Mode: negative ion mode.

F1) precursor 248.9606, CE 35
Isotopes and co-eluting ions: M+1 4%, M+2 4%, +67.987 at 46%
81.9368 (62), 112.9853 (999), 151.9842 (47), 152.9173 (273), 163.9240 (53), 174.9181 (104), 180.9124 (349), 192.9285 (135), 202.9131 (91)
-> Reads as inorganic or metal-containing ion. Confidence 0.80. tR 13.8 min.

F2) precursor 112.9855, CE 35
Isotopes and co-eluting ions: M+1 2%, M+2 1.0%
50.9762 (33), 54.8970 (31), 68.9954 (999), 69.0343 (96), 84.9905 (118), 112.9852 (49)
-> Likely Trifluoroacetic acid, O=C(O)C(F)(F)F (C2HF3O2, [M-H]-). Confidence 0.81. tR 13.9 min.
Possible structures for C2HF3O2 [M-H]- (probability): Trifluoroacetic acid, O=C(O)C(F)(F)F (0.81); other (0.19)
Peak assignments: m/z 68.9954 CF3-; m/z 84.9905 CF3O-; m/z 112.9852 C2F3O2- precursor

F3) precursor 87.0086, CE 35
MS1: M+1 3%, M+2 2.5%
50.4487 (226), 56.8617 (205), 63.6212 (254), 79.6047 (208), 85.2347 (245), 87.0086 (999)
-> The ion is C3H3O3-. Possibly formed in the source. Some main peaks are unassigned, so the spectrum may be mixed. tR 13.9 min.

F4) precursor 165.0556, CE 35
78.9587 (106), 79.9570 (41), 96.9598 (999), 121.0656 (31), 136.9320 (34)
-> The ion is C9H9O3-. Some main peaks are unassigned, so the spectrum may be mixed. The spectrum may be mixed. tR 13.9 min.

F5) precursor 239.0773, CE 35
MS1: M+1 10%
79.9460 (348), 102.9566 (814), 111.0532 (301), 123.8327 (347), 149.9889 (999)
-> Best ion formula, uncertain: C8H15O8-. This scan alone may not settle the call. Some main peaks are unassigned, so the spectrum may be mixed. tR 13.9 min.

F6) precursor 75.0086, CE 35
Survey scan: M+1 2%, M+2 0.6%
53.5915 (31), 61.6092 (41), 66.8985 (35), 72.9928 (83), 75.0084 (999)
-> The ion is C2H3O3-. This scan alone may not settle the call. tR 13.9 min.

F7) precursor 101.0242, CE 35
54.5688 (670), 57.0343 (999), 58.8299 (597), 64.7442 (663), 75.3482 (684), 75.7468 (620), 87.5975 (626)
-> The ion is C4H5O3-. This scan alone may not settle the call. Some main peaks are unassigned, so the spectrum may be mixed. The spectrum may be mixed. tR 13.9 min.

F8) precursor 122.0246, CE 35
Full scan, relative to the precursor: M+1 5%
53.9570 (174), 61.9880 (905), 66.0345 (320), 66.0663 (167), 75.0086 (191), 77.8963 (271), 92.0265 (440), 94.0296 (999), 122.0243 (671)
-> Best ion formula, uncertain: C6H4NO2-. tR 13.9 min.

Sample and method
Source: Homo sapiens
Acquired on: Thermo Fusion Tribrid Orbitrap
Run details: material: colon biopsy; treatment: before FMT-AID; clinical group: ulcerative colitis; chromatography: Reversed phase; ACQUITY UPLC CSH C18 (100 x 1 mm, 1.7 um); sample source: Biopsy
Study: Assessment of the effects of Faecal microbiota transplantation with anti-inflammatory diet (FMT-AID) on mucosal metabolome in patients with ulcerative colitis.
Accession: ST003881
